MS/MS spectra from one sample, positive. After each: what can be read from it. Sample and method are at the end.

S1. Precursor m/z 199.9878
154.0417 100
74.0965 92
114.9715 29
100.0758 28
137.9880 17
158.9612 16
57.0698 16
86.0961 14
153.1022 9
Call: No formula scored well. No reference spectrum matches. The spectrum may be mixed. It comes off at 4.9 min. Energy setting: 30.

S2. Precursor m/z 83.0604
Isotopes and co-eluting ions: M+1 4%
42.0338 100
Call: Ion formula C4H7N2+; adduct and structure open. It comes off at 4.7 min. Energy setting: 30.
Fragment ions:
- 42.0338 C2H4N+ (C2H3N lost)

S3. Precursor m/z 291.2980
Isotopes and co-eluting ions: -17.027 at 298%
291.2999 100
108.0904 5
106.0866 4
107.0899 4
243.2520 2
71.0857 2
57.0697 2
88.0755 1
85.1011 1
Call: By mass alone: 88.0755 C4H10NO+, 85.1011 C6H13+, 71.0857 C5H11+, 57.0697 C4H9+. No formula scored well. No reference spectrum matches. It comes off at 4.8 min. Energy setting: 30.

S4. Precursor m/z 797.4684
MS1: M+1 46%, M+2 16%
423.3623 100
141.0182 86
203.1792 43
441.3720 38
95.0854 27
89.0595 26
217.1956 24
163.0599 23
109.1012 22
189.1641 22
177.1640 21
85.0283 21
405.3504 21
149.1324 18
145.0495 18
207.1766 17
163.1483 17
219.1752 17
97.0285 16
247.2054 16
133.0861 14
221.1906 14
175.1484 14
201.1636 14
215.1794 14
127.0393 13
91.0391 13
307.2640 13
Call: Tentatively Soyasaponin III, CC1(C)CC(O)C2(C)CCC3(C)C(=CCC4C5(C)CCC(OC6OC(C(=O)O)C(O)C(O)C6OC6OC(CO)C(O)C(O)C6O)C(C)(CO)C5CCC43C)C2C1 or a related isomer (C42H68O14, [M+H]+). It comes off at 4.7 min. Energy setting: 30.
Candidates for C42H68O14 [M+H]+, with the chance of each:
- Soyasaponin III, CC1(C)CC(O)C2(C)CCC3(C)C(=CCC4C5(C)CCC(OC6OC(C(=O)O)C(O)C(O)C6OC6OC(CO)C(O)C(O)C6O)C(C)(CO)C5CCC43C)C2C1 (29%)
- not listed (71%)
Fragment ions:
- 85.0283 C4H5O2+
- 89.0595 C4H9O2+
- 91.0391 C3H7O3+
- 95.0854 C7H11+
- 97.0285 C5H5O2+
- 109.1012 C8H13+
- 127.0393 C6H7O3+
- 133.0861 C6H13O3+
- 141.0182 C6H5O4+
- 145.0495 C6H9O4+
- 149.1324 C11H17+
- 163.0599 C6H11O5+
- 163.1483 C12H19+
- 175.1484 C13H19+
- 177.1640 C13H21+
- 189.1641 C14H21+
- 201.1636 C15H21+
- 203.1792 C15H23+
- 215.1794 C16H23+
- 217.1956 C16H25+
- 221.1906 C15H25O+
- 247.2054 C17H27O+
- 405.3504 C30H45+
- 423.3623 C30H47O+
- 441.3720 C30H49O2+

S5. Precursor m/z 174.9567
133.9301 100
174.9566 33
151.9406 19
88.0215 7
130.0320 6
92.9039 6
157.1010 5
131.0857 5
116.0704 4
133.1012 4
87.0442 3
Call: Likely inorganic or metal-containing ion. It comes off at 4.8 min. Energy setting: 30.

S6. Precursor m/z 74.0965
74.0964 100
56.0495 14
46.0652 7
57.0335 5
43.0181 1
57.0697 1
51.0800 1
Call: Ion formula C4H12N+; adduct and structure open. The spectrum may be mixed. It comes off at 4.7 min. Energy setting: 30.

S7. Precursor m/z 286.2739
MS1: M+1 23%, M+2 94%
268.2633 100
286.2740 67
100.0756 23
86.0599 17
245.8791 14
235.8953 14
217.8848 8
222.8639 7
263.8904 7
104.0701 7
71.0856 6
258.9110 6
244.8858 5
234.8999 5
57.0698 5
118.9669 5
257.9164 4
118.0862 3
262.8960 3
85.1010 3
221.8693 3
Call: Ion formula C17H36NO2+; adduct and structure open. A better scan would help confirm this. It comes off at 4.8 min. Energy setting: 30.
Fragment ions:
- 57.0698 C4H9+
- 71.0856 C5H11+
- 86.0599 C4H8NO+
- 100.0756 C5H10NO+ (C12H26O lost)
- 104.0701 C4H10NO2+ (C13H26 lost)
- 268.2633 C17H34NO+ (H2O lost)
- 286.2740 C17H36NO2+ precursor

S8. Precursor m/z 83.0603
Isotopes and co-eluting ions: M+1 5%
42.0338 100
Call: Ion formula C4H7N2+; adduct and structure open. May be an in-source fragment. It comes off at 4.8 min. Energy setting: 30.
Fragment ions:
- 42.0338 C2H4N+ (C2H3N lost)

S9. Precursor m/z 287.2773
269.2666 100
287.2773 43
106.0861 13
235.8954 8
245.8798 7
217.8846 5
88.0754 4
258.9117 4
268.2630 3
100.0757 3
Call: Ion formula C17H36NO2+; adduct and structure open. The selected precursor is its M+1 isotope peak. It comes off at 4.9 min. Energy setting: 30.

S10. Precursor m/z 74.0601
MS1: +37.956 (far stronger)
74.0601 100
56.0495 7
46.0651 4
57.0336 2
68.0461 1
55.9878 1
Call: Likely formula C3H7NO ([M+H]+, ion C3H8NO+). It comes off at 4.8 min. Energy setting: 30.
Candidates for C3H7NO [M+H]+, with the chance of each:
- Aminoacetone, CC(=O)CN (24%)
- Propanamide, CCC(N)=O (9%)
- 2-aminoprop-2-en-1-ol, C=C(N)CO (3%)
- not listed (64%)
Fragment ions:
- 46.0651 C2H8N+ (CO lost)
- 56.0495 C3H6N+ (H2O lost)
- 57.0336 C3H5O+ (NH3 lost)
- 74.0601 C3H8NO+ precursor

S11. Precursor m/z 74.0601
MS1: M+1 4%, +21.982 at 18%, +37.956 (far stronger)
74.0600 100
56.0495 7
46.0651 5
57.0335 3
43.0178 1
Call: Likely formula C3H7NO ([M+H]+, ion C3H8NO+). It comes off at 4.9 min. Energy setting: 30.
Candidates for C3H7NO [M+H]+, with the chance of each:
- Aminoacetone, CC(=O)CN (24%)
- Propanamide, CCC(N)=O (9%)
- 2-aminoprop-2-en-1-ol, C=C(N)CO (3%)
- not listed (64%)
Fragment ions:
- 43.0178 C2H3O+ (CH5N lost)
- 46.0651 C2H8N+ (CO lost)
- 56.0495 C3H6N+ (H2O lost)
- 57.0335 C3H5O+ (NH3 lost)
- 74.0600 C3H8NO+ precursor

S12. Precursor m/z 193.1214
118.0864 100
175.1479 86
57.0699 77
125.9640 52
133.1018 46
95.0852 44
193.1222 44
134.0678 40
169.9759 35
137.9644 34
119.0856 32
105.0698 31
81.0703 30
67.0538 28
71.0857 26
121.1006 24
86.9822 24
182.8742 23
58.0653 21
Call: Ion formula probably C12H17O2+. It comes off at 4.8 min. Energy setting: 30.

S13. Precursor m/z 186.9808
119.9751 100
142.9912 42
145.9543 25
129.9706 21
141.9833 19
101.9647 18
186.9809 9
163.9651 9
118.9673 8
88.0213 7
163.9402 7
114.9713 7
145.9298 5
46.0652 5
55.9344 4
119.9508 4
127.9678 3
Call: Likely inorganic or metal-containing ion. It comes off at 4.8 min. Energy setting: 30.

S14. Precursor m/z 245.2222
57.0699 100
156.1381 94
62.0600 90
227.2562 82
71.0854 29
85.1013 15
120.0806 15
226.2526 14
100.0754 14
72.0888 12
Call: Ion formula probably C13H29N2O2+. A better scan would help confirm this. The spectrum may be mixed. It comes off at 4.8 min. Energy setting: 30.
Candidates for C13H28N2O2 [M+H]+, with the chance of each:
- 2-amino-N-hexyl-N-(2-hydroxyethyl)-3-methylbutanamide, CCCCCCN(CCO)C(=O)C(N)C(C)C (10%)
- not listed (90%)
Fragment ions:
- 57.0699 C4H9+ (C9H20N2O2 lost)
- 62.0600 C2H8NO+ (C11H21NO lost)
- 71.0854 C5H11+ (C8H18N2O2 lost)
- 85.1013 C6H13+ (C7H16N2O2 lost)
- 100.0754 C5H10NO+ (C8H19NO lost)
- 120.0806 C8H10N+ (C5H19NO2 lost)
- 156.1381 C9H18NO+ (C4H11NO lost)

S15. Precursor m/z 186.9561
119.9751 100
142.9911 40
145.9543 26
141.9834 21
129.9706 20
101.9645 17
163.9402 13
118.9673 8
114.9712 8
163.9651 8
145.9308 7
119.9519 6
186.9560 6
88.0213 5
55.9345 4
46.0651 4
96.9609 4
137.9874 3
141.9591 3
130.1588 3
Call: Likely inorganic or metal-containing ion. The spectrum may be mixed. It comes off at 4.9 min. Energy setting: 30.

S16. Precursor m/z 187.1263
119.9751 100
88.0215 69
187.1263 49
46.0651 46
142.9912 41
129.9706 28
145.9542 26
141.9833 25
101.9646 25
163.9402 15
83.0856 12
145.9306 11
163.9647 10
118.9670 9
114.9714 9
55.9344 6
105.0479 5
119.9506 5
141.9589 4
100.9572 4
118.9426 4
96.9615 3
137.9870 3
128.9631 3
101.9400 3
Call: Ion formula probably C9H19N2S+. The call may need more than this one scan. Some main peaks are unassigned, so the spectrum may be mixed. The spectrum may be mixed. It comes off at 4.7 min. Energy setting: 30.

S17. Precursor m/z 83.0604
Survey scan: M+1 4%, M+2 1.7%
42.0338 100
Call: Ion formula C4H7N2+; adduct and structure open. It comes off at 4.9 min. Energy setting: 30.
Fragment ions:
- 42.0338 C2H4N+ (C2H3N lost)

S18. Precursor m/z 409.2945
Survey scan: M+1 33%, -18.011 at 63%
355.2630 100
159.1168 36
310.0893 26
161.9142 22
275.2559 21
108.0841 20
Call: Likely formula C24H40O5 ([M+H]+, ion C24H41O5+). Class: Steroids and steroid derivatives. It comes off at 4.8 min. Energy setting: 30.
Candidates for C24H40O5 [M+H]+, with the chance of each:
- cholic acid, CC(CCC(=O)O)C1CCC2C3C(O)CC4CC(O)CCC4(C)C3CC(O)C12C (15%)
- not listed (85%)
Fragment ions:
- 159.1168 C12H15+
- 355.2630 C24H35O2+ (3 H2O lost)

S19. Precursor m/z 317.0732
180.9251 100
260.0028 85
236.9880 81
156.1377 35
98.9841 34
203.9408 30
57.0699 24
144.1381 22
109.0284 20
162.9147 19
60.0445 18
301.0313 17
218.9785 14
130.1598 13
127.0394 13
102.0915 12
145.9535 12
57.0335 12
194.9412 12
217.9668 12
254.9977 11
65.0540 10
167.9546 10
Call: By mass alone: 127.0394 C6H7O3+, 109.0284 C6H5O2+, 102.0915 C5H12NO+, 60.0445 C2H6NO+, 57.0699 C4H9+, 57.0335 C3H5O+. No formula scored well. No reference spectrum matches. It comes off at 4.8 min. Energy setting: 30.

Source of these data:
Species: Lacticaseibacillus casei
Mass spectrometer: Thermo Orbitrap Exploris 120
Method: positive ion mode, reversed phase
Medium: MRS
Treatment: hydrogen peroxide oxidative stress
Time: 2 hours
Material: bacterial cells
Genotype: evolved strain
Dose: 1.5 mM
Dataset: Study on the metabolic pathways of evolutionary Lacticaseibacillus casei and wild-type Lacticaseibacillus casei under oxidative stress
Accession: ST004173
